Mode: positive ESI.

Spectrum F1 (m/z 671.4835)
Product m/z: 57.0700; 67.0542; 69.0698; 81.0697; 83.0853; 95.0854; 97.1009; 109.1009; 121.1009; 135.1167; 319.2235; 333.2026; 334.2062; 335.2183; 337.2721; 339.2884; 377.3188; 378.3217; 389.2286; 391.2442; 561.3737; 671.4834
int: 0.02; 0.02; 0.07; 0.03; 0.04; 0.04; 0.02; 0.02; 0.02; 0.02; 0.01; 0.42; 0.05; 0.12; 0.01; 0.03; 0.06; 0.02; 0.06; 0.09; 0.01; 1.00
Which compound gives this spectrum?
Ion formula probably C39H68NaO7+. Retention time: 9.4 min.
Peaks: 671.4834 = precursor; 391.2442 = C21H36NaO5+; 389.2286 = C21H34NaO5+; 339.2884 = C21H39O3+; 335.2183 = C18H32NaO4+; 333.2026 = C18H30NaO4+; 121.1009 = C9H13+; 109.1009 = C8H13+; 97.1009 = C7H13+; 95.0854 = C7H11+; 83.0853 = C6H11+; 81.0697 = C6H9+; 69.0698 = C5H9+; 67.0542 = C5H7+; 57.0700 = C4H9+

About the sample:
Study organism: Alternaria
Instrument: Q Exactive
This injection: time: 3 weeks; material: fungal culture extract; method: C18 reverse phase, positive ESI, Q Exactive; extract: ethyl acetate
Study: Chemical and Genetic Fungal Diversity
Accession: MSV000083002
